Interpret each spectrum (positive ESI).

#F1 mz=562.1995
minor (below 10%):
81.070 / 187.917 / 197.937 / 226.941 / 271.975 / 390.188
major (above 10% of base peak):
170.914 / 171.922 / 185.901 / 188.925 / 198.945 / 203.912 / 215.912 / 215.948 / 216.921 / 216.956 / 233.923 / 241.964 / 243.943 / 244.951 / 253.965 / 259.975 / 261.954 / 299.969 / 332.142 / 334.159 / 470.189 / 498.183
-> Neutral losses: CH2O2 + H2O to 498.183. Fragments with one fitting formula: 81.070 C6H9+. No formula scored well. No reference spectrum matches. Retention 491 s.

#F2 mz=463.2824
minor (below 10%):
79.055 [C6H7+] / 91.054 [C7H7+] / 97.101 [C7H13+] / 105.070 [C8H9+] / 107.086 [C8H11+] / 119.086 [C9H11+] / 121.101 / 123.117 [C9H15+] / 133.101 [C10H13+] / 147.117 / 161.133 / 201.052 [C5H14O6P+] / 245.227 / 263.237 [C18H31O+]
major (above 10% of base peak):
81.070 [C6H9+] / 83.086 [C6H11+] / 93.070 [C7H9+] / 95.086 [C7H11+] / 98.984 [H4O4P+] / 109.101 [C8H13+] / 127.016 [C2H8O4P+] / 155.010 [C3H8O5P+] / 183.042 [C5H12O5P+] / 337.274 [C21H37O3+]
-> Tentatively CCCCCC=CCC=CCCCCCCCC(=O)OCC(O)COP(=O)(O)OCC or a related isomer (C23H43O7P, [M+H]+). Likely class: Glycerophospholipids. Retention 491 s.
Candidates for C23H43O7P [M+H]+, with the chance of each: CCCCCC=CCC=CCCCCCCCC(=O)OCC(O)COP(=O)(O)OCC: 41% | CCCCCC=CCC=CCCCCCCCC(=O)OC(CO)COP(=O)(O)OCC (in silico): 3% | none of these: 56%

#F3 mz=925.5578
minor (below 10%):
79.055 [C6H7+] / 83.086 [C6H11+] / 93.070 [C7H9+] / 97.101 [C7H13+] / 107.086 [C8H11+] / 109.101 [C8H13+] / 121.101 / 123.117 / 127.015 [C2H8O4P+] / 133.101 / 155.010 [C3H8O5P+]
major (above 10% of base peak):
81.070 [C6H9+] / 95.086 [C7H11+] / 98.984 [H4O4P+] / 183.042 [C5H12O5P+] / 337.274 [C21H37O3+]
-> Tentatively CCCCCC=CCC=CCCCCCCCC(=O)OCC(O)COP(=O)(O)OCC or a related isomer (C23H43O7P, [2M+H]+). Another ion of the same compound would help confirm this. Retention 491 s.

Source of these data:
The study covers: Homo sapiens, Solanum lycopersicum
Acquired on: Q Exactive
Study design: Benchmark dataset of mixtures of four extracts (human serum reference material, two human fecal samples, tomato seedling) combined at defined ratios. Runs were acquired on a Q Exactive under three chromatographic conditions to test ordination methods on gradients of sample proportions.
Preparation in this study: Extraction in 70/30 MeOH/water, Oasis HLB SPE, resuspended with amitriptyline internal standard. UHPLC Kinetex C18 or C18 polar column, water/acetonitrile with formic acid, Q Exactive positive mode, data-dependent MS2.
Sample: group: mixture percent fecal 1_fecal 2_tomato_serum: 0_0_75_25; method: C18-polar chromatography, positive mode, Q Exactive; extract: 70/30 methanol/water, SPE; material: mixture of extracts
Dataset: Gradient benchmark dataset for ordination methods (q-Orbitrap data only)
